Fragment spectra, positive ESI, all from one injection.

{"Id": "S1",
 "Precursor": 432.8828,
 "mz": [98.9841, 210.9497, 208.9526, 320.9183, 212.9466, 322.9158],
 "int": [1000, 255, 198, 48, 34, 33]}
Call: Reads as inorganic or metal-containing ion. Estimated probability 0.80. Retention time: 0.1 min.

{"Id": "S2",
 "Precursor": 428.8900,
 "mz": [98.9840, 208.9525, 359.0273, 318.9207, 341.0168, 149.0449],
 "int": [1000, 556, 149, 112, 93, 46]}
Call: Likely Tris(1,3-dichloro-2-propyl) phosphate, O=P(OC(CCl)CCl)(OC(CCl)CCl)OC(CCl)CCl or a close isomer (C9H15Cl6O4P, [M+H]+). Likely class: Organic phosphoric acids and derivatives. Estimated probability 0.77. Retention time: 0.2 min.
Structure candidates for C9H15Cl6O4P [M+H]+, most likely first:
  Tris(1,3-dichloro-2-propyl) phosphate, O=P(OC(CCl)CCl)(OC(CCl)CCl)OC(CCl)CCl, p=0.40
  something else, p=0.60
Peaks:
  m/z 208.9525 C3H8Cl2O4P+

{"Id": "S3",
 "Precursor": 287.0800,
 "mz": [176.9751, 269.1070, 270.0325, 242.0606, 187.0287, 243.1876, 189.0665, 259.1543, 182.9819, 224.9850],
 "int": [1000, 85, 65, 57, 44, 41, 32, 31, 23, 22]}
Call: Ion formula probably C10H15N4O4S+. This scan alone may not settle the call. Retention time: 0.4 min.

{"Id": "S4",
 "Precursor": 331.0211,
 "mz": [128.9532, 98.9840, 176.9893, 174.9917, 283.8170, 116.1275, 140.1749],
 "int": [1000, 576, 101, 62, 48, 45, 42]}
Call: Reads as inorganic or metal-containing ion. Estimated probability 0.80. Retention time: 0.4 min.

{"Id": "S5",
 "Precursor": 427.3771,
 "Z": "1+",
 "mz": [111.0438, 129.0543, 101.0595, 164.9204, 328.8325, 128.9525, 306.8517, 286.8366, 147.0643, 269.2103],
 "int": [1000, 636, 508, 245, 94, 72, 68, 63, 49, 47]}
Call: Tentative formulas, best first: C26H51O4+ (score 0.76, explains 46%). Top candidate: [M+H]+ of C26H50O4. Assuming C26H51O4+: main product ions: 269.2103 C16H29O3+, 147.0643 C6H11O4+, 129.0543 C6H9O3+, 111.0438 C6H7O2+, 101.0595 C5H9O2+. Retention time: 0.4 min.

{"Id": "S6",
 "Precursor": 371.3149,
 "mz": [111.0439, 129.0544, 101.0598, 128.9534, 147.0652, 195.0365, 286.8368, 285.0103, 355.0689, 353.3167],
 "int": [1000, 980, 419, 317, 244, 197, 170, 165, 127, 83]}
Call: [M+H]+ of C22H42O4, probably Di(2-ethylhexyl) adipate, CCCCC(CC)COC(=O)CCCCC(=O)OCC(CC)CCCC. Likely class: Fatty Acyls. This scan alone may not settle the call. Estimated probability 0.71. Retention time: 0.5 min.
Structure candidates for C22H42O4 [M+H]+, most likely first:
  Di(2-ethylhexyl) adipate, CCCCC(CC)COC(=O)CCCCC(=O)OCC(CC)CCCC, p=0.71
  Dioctyl adipate, CCCCCCCCOC(=O)CCCCC(=O)OCCCCCCCC, p=0.04
  something else, p=0.25
Peaks:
  m/z 147.0652 C6H11O4+
  m/z 129.0544 C6H9O3+
  m/z 111.0439 C6H7O2+
  m/z 101.0598 C5H9O2+

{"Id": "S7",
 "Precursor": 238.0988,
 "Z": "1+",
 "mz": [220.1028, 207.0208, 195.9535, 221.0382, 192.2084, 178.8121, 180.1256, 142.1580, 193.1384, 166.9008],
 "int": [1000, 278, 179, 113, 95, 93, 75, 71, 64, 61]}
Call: Composition C13H17ClNO+; not identified further. This scan alone may not settle the call. Much of the strong signal is not assigned to this ion. Retention time: 0.8 min.

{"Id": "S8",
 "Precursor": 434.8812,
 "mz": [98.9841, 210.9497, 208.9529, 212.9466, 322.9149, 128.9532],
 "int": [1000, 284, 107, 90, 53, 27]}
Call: Reads as inorganic or metal-containing ion. Estimated probability 0.80. Retention time: 0.8 min.

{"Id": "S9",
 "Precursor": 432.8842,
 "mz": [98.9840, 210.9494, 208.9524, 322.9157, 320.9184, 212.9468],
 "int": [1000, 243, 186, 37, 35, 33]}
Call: Reads as inorganic or metal-containing ion. Estimated probability 0.80. Retention time: 1.2 min.

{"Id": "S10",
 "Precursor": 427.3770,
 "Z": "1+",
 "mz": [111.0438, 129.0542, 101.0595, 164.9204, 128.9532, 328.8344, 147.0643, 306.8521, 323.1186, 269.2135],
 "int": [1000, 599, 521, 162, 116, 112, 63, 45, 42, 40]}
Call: Tentative formulas, best first: C26H51O4+ (score 0.77, explains 47%). Top candidate: [M+H]+ of C26H50O4. Assuming C26H51O4+: peaks explained: 147.0643 C6H11O4+, 129.0542 C6H9O3+, 111.0438 C6H7O2+, 101.0595 C5H9O2+. Retention time: 1.4 min.

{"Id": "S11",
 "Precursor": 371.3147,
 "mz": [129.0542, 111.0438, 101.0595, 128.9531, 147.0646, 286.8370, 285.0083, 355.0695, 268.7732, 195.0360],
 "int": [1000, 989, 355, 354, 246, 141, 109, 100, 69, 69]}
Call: Tentatively Di(2-ethylhexyl) adipate, CCCCC(CC)COC(=O)CCCCC(=O)OCC(CC)CCCC (C22H42O4, [M+H]+). Likely class: Fatty Acyls. This scan alone may not settle the call. Estimated probability 0.52. Retention time: 1.6 min.
Structure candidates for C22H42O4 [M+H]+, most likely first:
  Di(2-ethylhexyl) adipate, CCCCC(CC)COC(=O)CCCCC(=O)OCC(CC)CCCC, p=0.52
  Dioctyl adipate, CCCCCCCCOC(=O)CCCCC(=O)OCCCCCCCC, p=0.09
  something else, p=0.39
Peaks:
  m/z 147.0646 C6H11O4+
  m/z 129.0542 C6H9O3+
  m/z 111.0438 C6H7O2+
  m/z 101.0595 C5H9O2+

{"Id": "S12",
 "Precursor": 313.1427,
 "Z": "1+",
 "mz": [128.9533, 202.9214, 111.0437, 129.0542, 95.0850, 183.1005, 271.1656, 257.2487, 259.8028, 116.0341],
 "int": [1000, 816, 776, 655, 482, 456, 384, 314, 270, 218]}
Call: Ion formula probably C19H21O4+. This scan alone may not settle the call. Retention time: 1.8 min.

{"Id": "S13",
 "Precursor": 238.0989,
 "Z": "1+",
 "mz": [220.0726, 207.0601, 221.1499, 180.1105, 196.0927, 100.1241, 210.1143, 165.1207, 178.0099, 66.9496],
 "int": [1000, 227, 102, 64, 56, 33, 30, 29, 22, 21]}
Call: Composition C13H17ClNO+; not identified further. This scan alone may not settle the call. Much of the strong signal is not assigned to this ion. Retention time: 1.9 min.

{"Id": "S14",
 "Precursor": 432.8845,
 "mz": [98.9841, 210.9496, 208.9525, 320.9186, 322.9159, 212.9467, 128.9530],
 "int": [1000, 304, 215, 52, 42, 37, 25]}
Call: Reads as inorganic or metal-containing ion. Estimated probability 0.80. Retention time: 2.3 min.

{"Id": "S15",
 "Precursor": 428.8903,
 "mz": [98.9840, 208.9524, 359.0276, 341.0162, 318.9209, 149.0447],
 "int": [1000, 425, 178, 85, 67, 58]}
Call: Likely Tris(1,3-dichloro-2-propyl) phosphate, O=P(OC(CCl)CCl)(OC(CCl)CCl)OC(CCl)CCl or a close isomer (C9H15Cl6O4P, [M+H]+). Likely class: Organic phosphoric acids and derivatives. Estimated probability 0.77. Retention time: 2.4 min.
Structure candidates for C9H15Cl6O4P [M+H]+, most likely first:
  Tris(1,3-dichloro-2-propyl) phosphate, O=P(OC(CCl)CCl)(OC(CCl)CCl)OC(CCl)CCl, p=0.40
  something else, p=0.60
Peaks:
  m/z 208.9524 C3H8Cl2O4P+

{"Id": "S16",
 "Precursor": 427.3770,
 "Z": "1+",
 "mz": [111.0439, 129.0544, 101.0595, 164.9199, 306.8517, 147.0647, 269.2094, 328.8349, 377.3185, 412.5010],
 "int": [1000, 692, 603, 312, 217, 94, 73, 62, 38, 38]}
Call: Small ions: 129.0544 C6H9O3+, 111.0439 C6H7O2+, 101.0595 C5H9O2+. Tentative formulas, best first: C26H51O4+ (score 0.46, explains 44%). Retention time: 2.5 min.

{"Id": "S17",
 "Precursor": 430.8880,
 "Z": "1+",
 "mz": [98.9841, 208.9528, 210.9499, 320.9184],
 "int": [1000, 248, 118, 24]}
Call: Reads as inorganic or metal-containing ion. Estimated probability 0.80. Retention time: 3.6 min.

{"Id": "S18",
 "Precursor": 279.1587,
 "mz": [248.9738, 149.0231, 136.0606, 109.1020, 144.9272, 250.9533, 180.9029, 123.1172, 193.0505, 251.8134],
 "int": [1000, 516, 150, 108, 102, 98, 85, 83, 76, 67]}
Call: Ion formula probably C16H23O4+. Retention time: 3.8 min.

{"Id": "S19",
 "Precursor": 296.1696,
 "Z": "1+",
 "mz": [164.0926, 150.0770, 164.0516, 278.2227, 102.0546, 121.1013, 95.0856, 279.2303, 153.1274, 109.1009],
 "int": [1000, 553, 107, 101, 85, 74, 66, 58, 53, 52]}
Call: Small ions: 153.1274 C10H17O+, 150.0770 C6H8N5+, 121.1013 C9H13+, 109.1009 C8H13+, 102.0546 C4H8NO2+, 95.0856 C7H11+. Retention time: 3.9 min.

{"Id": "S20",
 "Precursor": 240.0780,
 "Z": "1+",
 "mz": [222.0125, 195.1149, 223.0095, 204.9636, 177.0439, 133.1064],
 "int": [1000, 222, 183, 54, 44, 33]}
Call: Composition C12H15ClNO2+; not identified further. This scan alone may not settle the call. Much of the strong signal is not assigned to this ion. Retention time: 4.0 min.

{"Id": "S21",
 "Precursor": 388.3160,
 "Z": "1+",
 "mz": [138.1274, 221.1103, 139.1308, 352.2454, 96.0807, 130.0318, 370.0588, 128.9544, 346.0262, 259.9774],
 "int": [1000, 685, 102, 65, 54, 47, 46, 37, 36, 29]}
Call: Small ions: 138.1274 C9H16N+, 96.0807 C6H10N+. Retention time: 4.4 min.

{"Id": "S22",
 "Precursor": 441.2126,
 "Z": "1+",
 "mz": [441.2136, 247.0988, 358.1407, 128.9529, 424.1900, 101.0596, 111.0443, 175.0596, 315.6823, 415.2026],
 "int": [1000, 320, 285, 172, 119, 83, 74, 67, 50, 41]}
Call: Ion formula probably C23H29N4O5+. This scan alone may not settle the call. Estimated probability 0.73. Retention time: 4.8 min.
Peaks:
  m/z 441.2136 C23H29N4O5+ (precursor)
  m/z 358.1407 C18H20N3O5+ (C5H9N lost)
  m/z 247.0988 C17H13NO+•
  m/z 175.0596 C7H11O5+
  m/z 111.0443 C6H7O2+
  m/z 101.0596 C5H9O2+

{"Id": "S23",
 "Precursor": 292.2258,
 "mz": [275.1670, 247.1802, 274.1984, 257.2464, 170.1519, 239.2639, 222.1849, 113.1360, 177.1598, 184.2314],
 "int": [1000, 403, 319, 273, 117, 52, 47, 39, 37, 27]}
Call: Composition C18H30NO2+; not identified further. This scan alone may not settle the call. Much of the strong signal is not assigned to this ion. Retention time: 5.2 min.

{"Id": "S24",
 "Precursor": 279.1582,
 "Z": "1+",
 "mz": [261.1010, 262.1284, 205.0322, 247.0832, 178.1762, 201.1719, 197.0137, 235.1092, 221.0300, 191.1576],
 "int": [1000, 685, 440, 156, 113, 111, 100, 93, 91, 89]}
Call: Ion formula probably C16H23O4+. This scan alone may not settle the call. Much of the strong signal is not assigned to this ion. Retention time: 5.2 min.

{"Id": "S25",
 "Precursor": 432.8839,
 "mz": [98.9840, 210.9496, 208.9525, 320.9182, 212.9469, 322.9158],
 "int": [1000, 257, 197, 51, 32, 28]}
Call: Reads as inorganic or metal-containing ion. Estimated probability 0.80. Retention time: 5.2 min.

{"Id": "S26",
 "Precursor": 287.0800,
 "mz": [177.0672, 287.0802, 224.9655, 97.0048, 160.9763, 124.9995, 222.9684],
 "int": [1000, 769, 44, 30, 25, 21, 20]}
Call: Ion formula probably C9H21O6P2+. Estimated probability 0.67. Retention time: 5.5 min.
Structure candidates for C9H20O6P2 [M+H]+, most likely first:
  CCC1(COP(C)(=O)OC)COP(C)(=O)OC1, p=0.29
  something else, p=0.71
Peaks:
  m/z 287.0802 C9H21O6P2+ (precursor)
  m/z 177.0672 C7H14O3P+

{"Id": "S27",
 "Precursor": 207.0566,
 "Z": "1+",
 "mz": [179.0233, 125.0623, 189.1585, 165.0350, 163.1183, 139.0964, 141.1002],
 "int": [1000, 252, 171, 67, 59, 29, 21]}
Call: Composition C12H12ClO+; not identified further. This scan alone may not settle the call. Much of the strong signal is not assigned to this ion. Retention time: 5.7 min.

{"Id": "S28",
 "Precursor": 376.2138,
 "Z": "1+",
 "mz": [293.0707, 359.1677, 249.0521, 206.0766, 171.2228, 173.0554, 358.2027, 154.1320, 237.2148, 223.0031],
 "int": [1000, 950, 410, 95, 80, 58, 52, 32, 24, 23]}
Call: Ion formula probably C21H31ClN3O+. This scan alone may not settle the call. Much of the strong signal is not assigned to this ion. Retention time: 5.9 min.

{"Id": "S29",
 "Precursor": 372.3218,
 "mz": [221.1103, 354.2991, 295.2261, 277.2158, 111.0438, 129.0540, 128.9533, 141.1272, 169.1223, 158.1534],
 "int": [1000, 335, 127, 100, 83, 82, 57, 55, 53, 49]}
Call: Small ions: 169.1223 C10H17O2+, 141.1272 C9H17O+, 111.0438 C6H7O2+. Retention time: 6.1 min.

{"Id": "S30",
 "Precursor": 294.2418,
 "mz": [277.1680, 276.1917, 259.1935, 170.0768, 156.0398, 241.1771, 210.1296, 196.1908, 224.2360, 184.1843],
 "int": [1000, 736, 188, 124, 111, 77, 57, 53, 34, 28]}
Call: Composition C18H32NO2+; not identified further. This scan alone may not settle the call. Much of the strong signal is not assigned to this ion. Retention time: 6.2 min.

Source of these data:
Organism: Mus musculus
Mass spectrometer: LTQ Orbitrap Velos
Sample: strain: C57BL/6J; time: 2 days; method: LC-MS/MS lipidomics, positive mode, C18 150 mm; material: brain cortex; treatment: wild-type West Nile virus; extract: MPLEx chloroform/methanol, lipid phase
Dataset: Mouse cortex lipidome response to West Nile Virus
